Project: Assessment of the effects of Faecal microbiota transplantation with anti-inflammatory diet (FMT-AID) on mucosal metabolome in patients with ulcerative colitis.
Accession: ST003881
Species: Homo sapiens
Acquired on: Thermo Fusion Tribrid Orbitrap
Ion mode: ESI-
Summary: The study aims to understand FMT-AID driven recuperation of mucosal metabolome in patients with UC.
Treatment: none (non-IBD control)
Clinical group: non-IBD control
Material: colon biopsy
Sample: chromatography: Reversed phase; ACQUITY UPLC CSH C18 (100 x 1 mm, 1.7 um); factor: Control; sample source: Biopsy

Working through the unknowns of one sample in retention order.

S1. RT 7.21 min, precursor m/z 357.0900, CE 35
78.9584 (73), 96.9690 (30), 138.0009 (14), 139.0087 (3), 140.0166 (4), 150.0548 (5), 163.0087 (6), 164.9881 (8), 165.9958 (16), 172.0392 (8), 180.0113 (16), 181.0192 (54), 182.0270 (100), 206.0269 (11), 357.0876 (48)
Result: Tentative composition C11H22N2O7PS-. (p = 0.67).
Structure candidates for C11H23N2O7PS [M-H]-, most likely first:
  Phosphopantetheine, CC(C)(COP(=O)(O)O)C(O)C(=O)NCCC(=O)NCCS, p=0.47
  not listed, p=0.53
Peak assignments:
  78.9584 O3P-
  96.9690 H2O4P-
  138.0009 C6H4NOS-
  150.0548 C8H8NO2-
  165.9958 C7H4NO2S-
  172.0392 C10H6NO2-
  180.0113 C8H6NO2S-
  182.0270 C8H8NO2S-
  206.0269 C10H8NO2S-
  357.0876 precursor

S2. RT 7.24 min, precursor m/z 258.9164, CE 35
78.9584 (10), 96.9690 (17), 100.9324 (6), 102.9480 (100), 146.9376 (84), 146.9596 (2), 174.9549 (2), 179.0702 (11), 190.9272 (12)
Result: Reads as inorganic or metal-containing ion. (p = 0.80)

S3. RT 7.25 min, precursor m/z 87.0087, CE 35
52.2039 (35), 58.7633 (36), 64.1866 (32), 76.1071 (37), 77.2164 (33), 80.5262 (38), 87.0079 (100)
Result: Tentative composition C3H3O3-. A better scan would help confirm this. Some main peaks are unassigned, so the spectrum may be mixed.

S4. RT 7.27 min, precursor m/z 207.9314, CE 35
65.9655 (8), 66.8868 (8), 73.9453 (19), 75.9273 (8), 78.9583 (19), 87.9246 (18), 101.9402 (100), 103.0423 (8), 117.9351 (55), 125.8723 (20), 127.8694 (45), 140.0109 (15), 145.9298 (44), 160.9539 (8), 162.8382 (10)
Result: Reads as inorganic or metal-containing ion. (p = 0.80)

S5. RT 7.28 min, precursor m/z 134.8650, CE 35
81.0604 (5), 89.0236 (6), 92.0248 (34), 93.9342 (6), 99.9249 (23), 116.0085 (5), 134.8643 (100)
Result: Unassigned. The spectrum may be mixed.

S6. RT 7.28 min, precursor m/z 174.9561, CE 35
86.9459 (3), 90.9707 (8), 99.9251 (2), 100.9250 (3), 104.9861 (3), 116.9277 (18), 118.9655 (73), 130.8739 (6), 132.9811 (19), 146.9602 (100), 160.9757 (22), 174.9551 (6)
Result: Reads as calcium adduct ion (CaC3H3O6-). (p = 0.89)

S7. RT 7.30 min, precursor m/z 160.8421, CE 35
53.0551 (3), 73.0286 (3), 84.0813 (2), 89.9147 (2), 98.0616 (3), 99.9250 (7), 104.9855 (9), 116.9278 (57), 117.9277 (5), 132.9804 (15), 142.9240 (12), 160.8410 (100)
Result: Reads as inorganic or metal-containing ion. (p = 0.80)

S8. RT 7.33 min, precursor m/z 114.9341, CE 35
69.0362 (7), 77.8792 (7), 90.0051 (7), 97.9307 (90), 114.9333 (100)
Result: Reads as inorganic or metal-containing ion. (p = 0.65)

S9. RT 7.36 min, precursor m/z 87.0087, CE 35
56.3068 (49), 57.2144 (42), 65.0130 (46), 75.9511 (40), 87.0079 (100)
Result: The ion is C3H3O3-. Possibly formed in the source. Some main peaks are unassigned, so the spectrum may be mixed.

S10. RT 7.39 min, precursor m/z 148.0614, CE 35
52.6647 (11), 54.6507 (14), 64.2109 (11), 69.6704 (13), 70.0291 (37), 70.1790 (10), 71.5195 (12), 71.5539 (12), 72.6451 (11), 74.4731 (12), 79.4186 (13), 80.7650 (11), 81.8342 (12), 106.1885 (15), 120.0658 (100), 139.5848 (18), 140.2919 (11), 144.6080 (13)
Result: Tentative composition C5H10NO4-. Some main peaks are unassigned, so the spectrum may be mixed.

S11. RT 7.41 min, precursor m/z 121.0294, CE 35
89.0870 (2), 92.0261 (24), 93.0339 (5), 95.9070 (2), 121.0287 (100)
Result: Tentatively 4-hydroxybenzaldehyde, O=Cc1ccc(O)cc1 or a related isomer (C7H6O2, [M-H]-). Likely class: Organooxygen compounds. (p = 0.52).
Structure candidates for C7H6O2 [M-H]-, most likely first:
  4-hydroxybenzaldehyde, O=Cc1ccc(O)cc1, p=0.41
  3-Hydroxybenzaldehyde, O=Cc1cccc(O)c1, p=0.16
  2-Hydroxybenzaldehyde, O=Cc1ccccc1O, p=0.13
  not listed, p=0.30
Peak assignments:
  92.0261 C6H4O-•
  93.0339 C6H5O- loss of CO
  121.0287 precursor

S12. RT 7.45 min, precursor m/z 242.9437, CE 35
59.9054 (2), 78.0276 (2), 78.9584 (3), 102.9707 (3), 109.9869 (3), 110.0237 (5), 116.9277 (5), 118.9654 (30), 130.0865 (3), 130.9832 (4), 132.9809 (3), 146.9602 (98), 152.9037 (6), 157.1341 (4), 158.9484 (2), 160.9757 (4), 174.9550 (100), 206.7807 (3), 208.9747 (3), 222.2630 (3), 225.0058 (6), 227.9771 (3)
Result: Reads as inorganic or metal-containing ion. A better scan would help confirm this. (p = 0.78)

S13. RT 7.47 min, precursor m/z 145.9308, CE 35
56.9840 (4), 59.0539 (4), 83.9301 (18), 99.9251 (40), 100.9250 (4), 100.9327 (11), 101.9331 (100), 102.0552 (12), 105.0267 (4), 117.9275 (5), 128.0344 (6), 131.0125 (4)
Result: Reads as inorganic or metal-containing ion. (p = 0.80)

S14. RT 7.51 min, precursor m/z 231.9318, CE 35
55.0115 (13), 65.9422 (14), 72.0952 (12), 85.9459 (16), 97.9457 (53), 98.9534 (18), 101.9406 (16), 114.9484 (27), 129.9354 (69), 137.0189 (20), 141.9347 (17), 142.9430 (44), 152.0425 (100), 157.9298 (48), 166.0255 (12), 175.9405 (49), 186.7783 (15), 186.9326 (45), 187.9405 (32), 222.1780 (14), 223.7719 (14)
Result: Reads as inorganic or metal-containing ion. (p = 0.80)

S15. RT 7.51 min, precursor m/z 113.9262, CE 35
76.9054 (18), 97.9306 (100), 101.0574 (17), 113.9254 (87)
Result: Reads as inorganic or metal-containing ion. A better scan would help confirm this. (p = 0.55)
